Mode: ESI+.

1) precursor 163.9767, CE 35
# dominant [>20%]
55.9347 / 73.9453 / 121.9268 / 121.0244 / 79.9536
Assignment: Likely inorganic or metal-containing ion. Estimated probability 0.65. Retention 27 s.

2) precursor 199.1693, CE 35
# dominant [>20%]
69.0703 [C5H9+] / 111.1174 [C8H15+]
# intermediate [5-20%]
55.0546 [C4H7+] / 83.0858 [C6H11+] / 74.0967 / 184.9695 / 168.9748 / 57.0701 [C4H9+]
# minor [<5%]
174.9855 / 100.0758 / 144.8822 / 142.1827 / 70.0899 / 122.9149 / 199.1692 [precursor] / 54.9185 / 175.1398 / 136.1769 / 101.9996
Assignment: C12H23O2+; most likely C12H22O2 as [M+H]+. No structure assigned. Estimated probability 0.87. Retention 28 s.

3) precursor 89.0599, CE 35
# dominant [>20%]
61.0288 [C2H5O2+]
# intermediate [5-20%]
64.5650
# minor [<5%]
64.4884 / 59.1678 / 78.8431 / 81.5669 / 83.5693 / 64.0882 / 72.6223
Assignment: The ion is C4H9O2+. A better scan would help confirm this. Estimated probability 0.98. Retention 27 s.
Candidates for C4H8O2 [M+H]+, with the chance of each: Ethyl acetate, CCOC(C)=O (0.24); Isopropyl formate, CC(C)OC=O (0.05); something else (0.71)

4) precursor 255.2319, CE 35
# dominant [>20%]
69.0701 [C5H9+] / 83.0859 [C6H11+] / 57.0702 [C4H9+] / 55.0544 [C4H7+] / 95.0859 [C7H11+] / 219.2115 [C16H27+] / 135.1173 [C10H15+] / 97.0652 [C6H9O+] / 81.0701 [C6H9+] / 93.0699 [C7H9+] / 67.0545 [C5H7+] / 88.8681 / 224.1530 / 236.1422 / 104.8805 / 89.8986 / 111.9800 / 65.0104 / 73.9898 / 61.9860 / 77.0714
Assignment: C16H31O2+; most likely C16H30O2 as [M+H]+. No structure assigned. Estimated probability 0.82. The spectrum may be mixed. Retention 27 s.

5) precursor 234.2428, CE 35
# dominant [>20%]
59.0495 [C3H7O+] / 57.0702 [C4H9+] / 71.0859 [C5H11+] / 85.1014 [C6H13+]
# intermediate [5-20%]
149.9803 / 184.8609 / 72.8886 / 149.9721 / 150.0112
# minor [<5%]
150.0034 / 51.9285 / 57.0338 [C3H5O+] / 73.9076
Assignment: C13H32NO2+; most likely C13H28O2 as [M+NH4]+. No structure assigned. Class: Organooxygen compounds. Estimated probability 0.90. Retention 27 s.

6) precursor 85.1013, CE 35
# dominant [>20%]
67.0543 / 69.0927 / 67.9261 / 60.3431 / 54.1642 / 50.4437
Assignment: Ion formula probably C6H13+. Some main peaks are unassigned, so the spectrum may be mixed. The spectrum may be mixed. Retention 29 s.

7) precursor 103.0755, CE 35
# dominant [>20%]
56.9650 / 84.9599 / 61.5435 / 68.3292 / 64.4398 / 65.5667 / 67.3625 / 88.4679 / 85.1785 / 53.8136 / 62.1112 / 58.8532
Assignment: The ion is C5H11O2+. A better scan would help confirm this. Some main peaks are unassigned, so the spectrum may be mixed. The spectrum may be mixed. Retention 29 s.

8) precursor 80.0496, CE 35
# dominant [>20%]
80.0499 [precursor]
# intermediate [5-20%]
53.0389 [C4H5+] / 61.9473
Assignment: The ion is C5H6N+. A better scan would help confirm this. Estimated probability 0.97. Retention 29 s.

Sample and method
Sample origin: Vibrio cholerae
Instrument: Thermo Fusion Orbitrap
Study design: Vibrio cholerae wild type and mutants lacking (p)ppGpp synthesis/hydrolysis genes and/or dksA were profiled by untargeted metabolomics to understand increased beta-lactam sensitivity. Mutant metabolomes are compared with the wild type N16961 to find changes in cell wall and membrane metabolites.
Method: rp pos
Strain: N16961 background
Material: bacterial cells
This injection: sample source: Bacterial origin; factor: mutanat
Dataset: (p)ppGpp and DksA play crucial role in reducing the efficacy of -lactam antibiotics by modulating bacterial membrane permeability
